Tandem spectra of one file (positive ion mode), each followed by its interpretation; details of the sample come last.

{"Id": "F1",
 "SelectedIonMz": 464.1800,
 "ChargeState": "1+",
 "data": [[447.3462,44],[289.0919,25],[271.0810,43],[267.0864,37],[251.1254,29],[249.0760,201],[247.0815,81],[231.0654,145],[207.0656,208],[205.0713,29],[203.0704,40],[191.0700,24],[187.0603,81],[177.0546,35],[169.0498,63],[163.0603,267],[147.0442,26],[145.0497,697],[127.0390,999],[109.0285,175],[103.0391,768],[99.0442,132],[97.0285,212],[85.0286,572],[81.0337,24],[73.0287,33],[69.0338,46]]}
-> [M+NH4]+ of C19H26O12; a weak lead is COc1cc(OC2OC(COC(=O)CC(C)(O)CC(=O)O)C(O)C(O)C2O)ccc1O or something close to it. Estimated probability 0.51. RT 106 s.
Structure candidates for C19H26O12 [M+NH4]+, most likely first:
- COc1cc(OC2OC(COC(=O)CC(C)(O)CC(=O)O)C(O)C(O)C2O)ccc1O: 28%
- not listed: 72%
Annotated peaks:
- 271.0810 C12H15O7+
- 249.0760 C13H13O5+
- 247.0815 C10H15O7+
- 231.0654 C13H11O4+
- 207.0656 C11H11O4+
- 187.0603 C8H11O5+
- 169.0498 C8H9O4+
- 163.0603 C6H11O5+
- 145.0497 C6H9O4+
- 127.0390 C6H7O3+
- 109.0285 C6H5O2+
- 103.0391 C4H7O3+
- 99.0442 C5H7O2+
- 97.0285 C5H5O2+
- 85.0286 C4H5O2+
- 69.0338 C4H5O+

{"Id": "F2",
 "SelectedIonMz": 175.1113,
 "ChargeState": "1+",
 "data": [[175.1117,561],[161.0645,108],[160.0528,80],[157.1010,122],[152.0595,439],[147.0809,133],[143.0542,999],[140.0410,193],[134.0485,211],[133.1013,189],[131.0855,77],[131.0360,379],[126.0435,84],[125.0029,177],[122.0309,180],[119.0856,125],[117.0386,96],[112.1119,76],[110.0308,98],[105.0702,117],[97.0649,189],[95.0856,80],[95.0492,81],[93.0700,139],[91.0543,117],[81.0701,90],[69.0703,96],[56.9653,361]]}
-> Best ion formula, uncertain: C12H15O+. Much of the strong signal is not assigned to this ion. RT 107 s.

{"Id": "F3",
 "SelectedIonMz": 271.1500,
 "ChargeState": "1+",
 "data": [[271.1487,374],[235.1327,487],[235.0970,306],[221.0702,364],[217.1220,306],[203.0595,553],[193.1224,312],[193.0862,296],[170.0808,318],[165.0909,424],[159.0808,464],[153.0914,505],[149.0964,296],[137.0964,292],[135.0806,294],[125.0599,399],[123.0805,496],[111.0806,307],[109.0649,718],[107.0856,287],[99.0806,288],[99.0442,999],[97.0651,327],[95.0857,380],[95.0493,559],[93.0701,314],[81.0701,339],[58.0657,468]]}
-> By mass alone: 107.0856 C8H11+, 95.0857 C7H11+, 93.0701 C7H9+, 81.0701 C6H9+, 58.0657 C3H8N+. Formula candidates: C9H23N2O7+, score 0.12. RT 107 s.

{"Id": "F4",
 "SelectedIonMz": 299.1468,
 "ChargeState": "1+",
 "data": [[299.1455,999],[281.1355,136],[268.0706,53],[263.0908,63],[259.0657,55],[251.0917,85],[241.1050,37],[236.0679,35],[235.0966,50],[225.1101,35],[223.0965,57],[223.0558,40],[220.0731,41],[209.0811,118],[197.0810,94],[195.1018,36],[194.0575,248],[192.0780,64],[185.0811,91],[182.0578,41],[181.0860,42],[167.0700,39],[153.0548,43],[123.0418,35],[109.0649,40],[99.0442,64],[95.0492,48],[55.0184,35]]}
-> Best ion formula, uncertain: C13H24NaO6+. This scan alone may not settle the call. RT 108 s.

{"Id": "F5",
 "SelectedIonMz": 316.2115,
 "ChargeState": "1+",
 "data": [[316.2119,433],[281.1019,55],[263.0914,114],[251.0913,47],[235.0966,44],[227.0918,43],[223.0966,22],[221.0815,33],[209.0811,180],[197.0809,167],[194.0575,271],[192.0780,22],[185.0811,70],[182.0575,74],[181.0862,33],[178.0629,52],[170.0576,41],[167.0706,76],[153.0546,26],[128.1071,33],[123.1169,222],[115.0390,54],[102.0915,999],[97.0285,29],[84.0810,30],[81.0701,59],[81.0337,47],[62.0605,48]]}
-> Best ion formula, uncertain: C16H30NO5+. This scan alone may not settle the call. Estimated probability 0.86. RT 108 s.
Annotated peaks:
- 316.2119 C16H30NO5+ (precursor)
- 185.0811 C9H13O4+
- 167.0706 C9H11O3+
- 123.1169 C9H15+
- 115.0390 C5H7O3+
- 102.0915 C5H12NO+
- 81.0701 C6H9+
- 81.0337 C5H5O+
- 62.0605 C2H8NO+

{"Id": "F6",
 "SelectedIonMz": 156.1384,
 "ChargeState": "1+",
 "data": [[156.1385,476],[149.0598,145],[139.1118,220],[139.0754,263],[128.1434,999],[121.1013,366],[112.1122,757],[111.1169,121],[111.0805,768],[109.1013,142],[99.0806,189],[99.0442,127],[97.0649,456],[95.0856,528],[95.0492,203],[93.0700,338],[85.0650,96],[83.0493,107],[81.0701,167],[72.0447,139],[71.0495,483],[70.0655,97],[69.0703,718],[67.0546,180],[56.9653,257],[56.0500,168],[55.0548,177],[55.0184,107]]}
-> C9H18NO+; most likely C9H17NO as [M+H]+. No structure assigned. Estimated probability 0.72. RT 110 s.
Annotated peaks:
- 156.1385 C9H18NO+ (precursor)
- 139.1118 C9H15O+
- 128.1434 C8H18N+
- 112.1122 C7H14N+
- 111.1169 C8H15+
- 111.0805 C7H11O+
- 109.1013 C8H13+
- 99.0806 C6H11O+
- 97.0649 C6H9O+
- 95.0856 C7H11+
- 93.0700 C7H9+
- 85.0650 C5H9O+
- 83.0493 C5H7O+
- 81.0701 C6H9+
- 72.0447 C3H6NO+
- 71.0495 C4H7O+
- 70.0655 C4H8N+
- 69.0703 C5H9+
- 67.0546 C5H7+
- 56.0500 C3H6N+
- 55.0548 C4H7+
- 55.0184 C3H3O+

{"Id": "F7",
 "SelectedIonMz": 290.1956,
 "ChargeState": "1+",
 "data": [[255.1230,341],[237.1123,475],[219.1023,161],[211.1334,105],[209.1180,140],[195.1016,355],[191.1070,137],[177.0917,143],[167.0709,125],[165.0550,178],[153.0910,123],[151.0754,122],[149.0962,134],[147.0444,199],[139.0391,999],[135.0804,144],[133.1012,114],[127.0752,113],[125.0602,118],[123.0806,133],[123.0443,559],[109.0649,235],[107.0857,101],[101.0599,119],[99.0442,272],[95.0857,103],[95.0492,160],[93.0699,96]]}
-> Best ion formula, uncertain: C14H28NO5+. This scan alone may not settle the call. Estimated probability 0.79. RT 110 s.
Annotated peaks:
- 211.1334 C12H19O3+
- 209.1180 C12H17O3+
- 195.1016 C11H15O3+
- 191.1070 C12H15O2+
- 177.0917 C11H13O2+
- 151.0754 C9H11O2+
- 147.0444 C9H7O2+
- 139.0391 C7H7O3+
- 127.0752 C7H11O2+
- 125.0602 C7H9O2+
- 123.0443 C7H7O2+
- 109.0649 C7H9O+
- 107.0857 C8H11+
- 101.0599 C5H9O2+
- 99.0442 C5H7O2+
- 95.0857 C7H11+
- 95.0492 C6H7O+
- 93.0699 C7H9+

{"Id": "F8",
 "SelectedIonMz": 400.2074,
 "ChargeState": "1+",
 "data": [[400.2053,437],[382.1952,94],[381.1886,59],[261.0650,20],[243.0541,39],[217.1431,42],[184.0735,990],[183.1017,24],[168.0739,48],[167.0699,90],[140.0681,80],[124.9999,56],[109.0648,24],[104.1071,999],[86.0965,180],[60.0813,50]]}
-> A weak lead: LPC 8:0;O, C16H34NO8P, [M+H]+. Estimated probability 0.61. RT 111 s.
Annotated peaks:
- 400.2053 C16H35NO8P+ (precursor)
- 217.1431 C11H21O4+
- 184.0735 C5H15NO4P+
- 167.0699 C9H11O3+
- 124.9999 C2H6O4P+
- 104.1071 C5H14NO+
- 86.0965 C5H12N+
- 60.0813 C3H10N+

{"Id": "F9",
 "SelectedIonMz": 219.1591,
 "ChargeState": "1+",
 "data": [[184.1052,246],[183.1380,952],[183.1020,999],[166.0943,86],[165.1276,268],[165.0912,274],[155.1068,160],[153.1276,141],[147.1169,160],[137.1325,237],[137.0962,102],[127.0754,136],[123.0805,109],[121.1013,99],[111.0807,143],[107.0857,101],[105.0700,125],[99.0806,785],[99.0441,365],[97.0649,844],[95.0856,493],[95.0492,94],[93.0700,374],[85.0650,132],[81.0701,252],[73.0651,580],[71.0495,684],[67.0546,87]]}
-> C11H23O4+; most likely C11H22O4 as [M+H]+. No structure assigned. Estimated probability 0.95. RT 112 s.
Annotated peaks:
- 183.1380 C11H19O2+
- 165.1276 C11H17O+
- 155.1068 C9H15O2+
- 153.1276 C10H17O+
- 147.1169 C11H15+
- 137.1325 C10H17+
- 137.0962 C9H13O+
- 111.0807 C7H11O+
- 107.0857 C8H11+
- 105.0700 C8H9+
- 99.0806 C6H11O+
- 99.0441 C5H7O2+
- 97.0649 C6H9O+
- 95.0856 C7H11+
- 95.0492 C6H7O+
- 93.0700 C7H9+
- 85.0650 C5H9O+
- 81.0701 C6H9+
- 73.0651 C4H9O+
- 71.0495 C4H7O+
- 67.0546 C5H7+

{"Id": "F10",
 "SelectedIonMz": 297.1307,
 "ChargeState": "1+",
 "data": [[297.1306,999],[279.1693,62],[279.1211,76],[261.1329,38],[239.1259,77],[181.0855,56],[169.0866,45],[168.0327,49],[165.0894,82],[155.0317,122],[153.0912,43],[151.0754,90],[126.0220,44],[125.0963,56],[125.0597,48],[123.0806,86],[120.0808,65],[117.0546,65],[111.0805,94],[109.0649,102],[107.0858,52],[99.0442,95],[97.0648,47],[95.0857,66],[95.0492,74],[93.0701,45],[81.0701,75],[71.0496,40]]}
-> Neutral losses: H2O to 279.1211, C5H8O4 to 165.0894. By mass alone: 120.0808 C8H10N+, 117.0546 C5H9O3+, 107.0858 C8H11+, 95.0857 C7H11+, 93.0701 C7H9+, 81.0701 C6H9+, 71.0496 C4H7O+. Commonly read as 120.0808 (phenylalanine immonium), though other structures fit. Formula candidates: C13H22NaO6+, score 0.10. RT 114 s.

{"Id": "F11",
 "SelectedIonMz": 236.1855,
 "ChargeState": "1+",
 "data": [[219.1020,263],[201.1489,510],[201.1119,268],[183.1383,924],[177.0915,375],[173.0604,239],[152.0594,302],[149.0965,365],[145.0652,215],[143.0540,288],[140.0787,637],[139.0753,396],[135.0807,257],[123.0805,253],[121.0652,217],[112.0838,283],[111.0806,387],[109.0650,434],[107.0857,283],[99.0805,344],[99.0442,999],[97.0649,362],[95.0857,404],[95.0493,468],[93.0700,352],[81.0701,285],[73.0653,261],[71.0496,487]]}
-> Best ion formula, uncertain: C11H26NO4+. Another ion of the same compound would help confirm this. Estimated probability 0.89. RT 114 s.
Annotated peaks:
- 201.1489 C11H21O3+
- 183.1383 C11H19O2+
- 121.0652 C8H9O+
- 111.0806 C7H11O+
- 109.0650 C7H9O+
- 107.0857 C8H11+
- 99.0805 C6H11O+
- 99.0442 C5H7O2+
- 97.0649 C6H9O+
- 95.0857 C7H11+
- 95.0493 C6H7O+
- 93.0700 C7H9+
- 81.0701 C6H9+
- 73.0653 C4H9O+
- 71.0496 C4H7O+

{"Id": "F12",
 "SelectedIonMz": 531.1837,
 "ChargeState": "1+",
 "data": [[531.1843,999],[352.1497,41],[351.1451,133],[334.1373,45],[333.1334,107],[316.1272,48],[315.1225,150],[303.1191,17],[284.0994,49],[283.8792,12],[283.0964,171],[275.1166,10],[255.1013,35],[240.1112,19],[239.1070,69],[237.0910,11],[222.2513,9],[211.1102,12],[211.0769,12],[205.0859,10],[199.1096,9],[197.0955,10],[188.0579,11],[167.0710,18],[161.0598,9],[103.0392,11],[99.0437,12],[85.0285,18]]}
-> C25H32NaO11+; most likely C25H32O11 as [M+Na]+. No structure assigned. Another ion of the same compound would help confirm this. Estimated probability 0.87. RT 115 s.
Annotated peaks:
- 531.1843 C25H32NaO11+ (precursor)
- 351.1451 C18H23O7+
- 333.1334 C18H21O6+
- 303.1191 C15H20NaO5+
- 283.0964 C17H15O4+
- 255.1013 C16H15O3+
- 239.1070 C16H15O2+
- 237.0910 C16H13O2+
- 211.1102 C13H16NaO+
- 205.0859 C12H13O3+
- 199.1096 C12H16NaO+
- 197.0955 C14H13O+
- 167.0710 C9H11O3+
- 161.0598 C10H9O2+
- 103.0392 C4H7O3+
- 99.0437 C5H7O2+
- 85.0285 C4H5O2+

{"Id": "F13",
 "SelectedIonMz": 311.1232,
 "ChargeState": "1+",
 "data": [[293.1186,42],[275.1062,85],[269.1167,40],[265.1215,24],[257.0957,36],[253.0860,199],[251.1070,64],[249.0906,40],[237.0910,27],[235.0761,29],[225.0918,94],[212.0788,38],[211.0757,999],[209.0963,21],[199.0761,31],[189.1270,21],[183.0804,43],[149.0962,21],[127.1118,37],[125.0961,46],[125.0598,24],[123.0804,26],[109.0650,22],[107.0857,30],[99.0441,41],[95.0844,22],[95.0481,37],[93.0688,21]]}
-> Formula candidates: C14H19N2O6+, score 0.13. RT 115 s.

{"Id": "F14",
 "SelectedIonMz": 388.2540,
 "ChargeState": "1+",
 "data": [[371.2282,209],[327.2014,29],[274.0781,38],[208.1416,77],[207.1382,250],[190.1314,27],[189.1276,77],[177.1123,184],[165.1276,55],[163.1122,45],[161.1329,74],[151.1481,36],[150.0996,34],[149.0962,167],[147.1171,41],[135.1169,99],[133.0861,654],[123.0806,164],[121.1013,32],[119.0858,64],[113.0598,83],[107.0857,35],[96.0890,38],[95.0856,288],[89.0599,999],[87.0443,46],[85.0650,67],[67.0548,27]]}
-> [M+NH4]+ of C16H34O9, probably Octaethylene glycol, OCCOCCOCCOCCOCCOCCOCCOCCO. Estimated probability 0.83. RT 116 s.
Structure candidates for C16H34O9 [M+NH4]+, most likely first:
- Octaethylene glycol, OCCOCCOCCOCCOCCOCCOCCOCCO: 83%
- not listed: 17%
Annotated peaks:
- 371.2282 C16H35O9+
- 207.1382 C13H19O2+
- 189.1276 C13H17O+
- 177.1123 C8H17O4+ (piece *CCOCCOCCOCCO)
- 165.1276 C11H17O+
- 163.1122 C11H15O+
- 161.1329 C12H17+
- 147.1171 C11H15+
- 135.1169 C10H15+
- 119.0858 C9H11+
- 113.0598 C6H9O2+
- 95.0856 C7H11+
- 89.0599 C4H9O2+ (piece *CCOCCO)
- 87.0443 C4H7O2+
- 85.0650 C5H9O+

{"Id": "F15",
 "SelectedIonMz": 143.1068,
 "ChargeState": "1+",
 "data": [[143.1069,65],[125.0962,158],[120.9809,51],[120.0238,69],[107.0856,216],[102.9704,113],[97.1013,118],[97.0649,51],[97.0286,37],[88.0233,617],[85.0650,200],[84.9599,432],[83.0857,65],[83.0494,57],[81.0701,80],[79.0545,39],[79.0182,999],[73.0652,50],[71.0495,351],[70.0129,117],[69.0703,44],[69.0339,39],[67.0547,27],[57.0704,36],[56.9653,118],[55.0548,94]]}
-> C8H15O2+; most likely C8H14O2 as [M+H]+. No structure assigned. Much of the strong signal is not assigned to this ion. RT 116 s.

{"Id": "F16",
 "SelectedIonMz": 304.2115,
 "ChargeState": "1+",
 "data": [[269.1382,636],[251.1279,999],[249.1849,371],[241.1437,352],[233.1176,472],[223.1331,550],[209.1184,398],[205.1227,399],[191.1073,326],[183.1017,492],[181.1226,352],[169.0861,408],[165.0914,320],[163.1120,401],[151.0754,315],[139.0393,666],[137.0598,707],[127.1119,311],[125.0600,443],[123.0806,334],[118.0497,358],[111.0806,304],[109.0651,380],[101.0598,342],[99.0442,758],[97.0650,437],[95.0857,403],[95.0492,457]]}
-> Best ion formula, uncertain: C15H30NO5+. This scan alone may not settle the call. Estimated probability 0.83. RT 117 s.
Annotated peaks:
- 241.1437 C13H21O4+
- 223.1331 C13H19O3+
- 209.1184 C12H17O3+
- 205.1227 C13H17O2+
- 191.1073 C12H15O2+
- 165.0914 C10H13O2+
- 163.1120 C11H15O+
- 151.0754 C9H11O2+
- 139.0393 C7H7O3+
- 137.0598 C8H9O2+
- 127.1119 C8H15O+
- 125.0600 C7H9O2+
- 118.0497 C4H8NO3+
- 111.0806 C7H11O+
- 109.0651 C7H9O+
- 101.0598 C5H9O2+
- 99.0442 C5H7O2+
- 97.0650 C6H9O+
- 95.0857 C7H11+
- 95.0492 C6H7O+

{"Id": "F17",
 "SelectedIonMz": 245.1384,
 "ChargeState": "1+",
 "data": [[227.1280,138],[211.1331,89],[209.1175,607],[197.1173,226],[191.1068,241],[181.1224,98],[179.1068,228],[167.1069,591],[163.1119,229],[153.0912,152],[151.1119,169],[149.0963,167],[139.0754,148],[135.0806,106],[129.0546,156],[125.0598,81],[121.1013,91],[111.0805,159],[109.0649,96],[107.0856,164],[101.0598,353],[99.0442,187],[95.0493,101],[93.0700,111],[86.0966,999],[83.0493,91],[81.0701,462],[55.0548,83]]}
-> Neutral losses: H2O to 227.1280, 2 H2O to 209.1175, 3 H2O to 191.1068. By mass alone: 107.0856 C8H11+, 93.0700 C7H9+, 86.0966 C5H12N+, 81.0701 C6H9+, 55.0548 C4H7+. Commonly read as 86.0966 (leucine or isoleucine immonium), though other structures fit. RT 117 s.

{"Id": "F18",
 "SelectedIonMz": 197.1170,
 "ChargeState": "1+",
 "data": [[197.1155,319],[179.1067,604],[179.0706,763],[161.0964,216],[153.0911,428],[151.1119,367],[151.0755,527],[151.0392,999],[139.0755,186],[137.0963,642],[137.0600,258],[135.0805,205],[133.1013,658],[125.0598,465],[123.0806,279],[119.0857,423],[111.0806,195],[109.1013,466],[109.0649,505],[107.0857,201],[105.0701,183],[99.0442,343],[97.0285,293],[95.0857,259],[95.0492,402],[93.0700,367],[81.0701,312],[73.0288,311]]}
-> Composition C11H17O3+; not identified further. Estimated probability 1.00. RT 118 s.
Annotated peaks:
- 197.1155 C11H17O3+ (precursor)
- 179.1067 C11H15O2+
- 161.0964 C11H13O+
- 151.1119 C10H15O+
- 151.0755 C9H11O2+
- 139.0755 C8H11O2+
- 137.0963 C9H13O+
- 137.0600 C8H9O2+
- 125.0598 C7H9O2+
- 119.0857 C9H11+
- 111.0806 C7H11O+
- 109.1013 C8H13+
- 109.0649 C7H9O+
- 107.0857 C8H11+
- 105.0701 C8H9+
- 99.0442 C5H7O2+
- 97.0285 C5H5O2+
- 95.0857 C7H11+
- 95.0492 C6H7O+
- 93.0700 C7H9+
- 81.0701 C6H9+
- 73.0288 C3H5O2+

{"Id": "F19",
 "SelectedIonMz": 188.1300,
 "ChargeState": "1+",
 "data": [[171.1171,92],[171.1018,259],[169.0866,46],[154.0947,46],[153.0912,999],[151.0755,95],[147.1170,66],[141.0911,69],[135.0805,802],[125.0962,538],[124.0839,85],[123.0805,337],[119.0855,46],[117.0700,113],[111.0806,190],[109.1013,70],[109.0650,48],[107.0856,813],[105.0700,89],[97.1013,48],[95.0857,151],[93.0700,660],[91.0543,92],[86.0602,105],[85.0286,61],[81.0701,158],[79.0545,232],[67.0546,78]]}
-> By mass alone: 147.1170 C11H15+, 117.0700 C9H9+, 109.1013 C8H13+, 95.0857 C7H11+, 86.0602 C4H8NO+, 85.0286 C4H5O2+, 81.0701 C6H9+, 67.0546 C5H7+. RT 118 s.

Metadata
Sample origin: Homo sapiens
Acquired on: Q Exactive
Clinical group: healthy
Extract: ethanol-water (9:1)
Material: oral cavity
Method: C18 positive ESI, Q Exactive
Dataset: Amerindians UrbanizationGradient
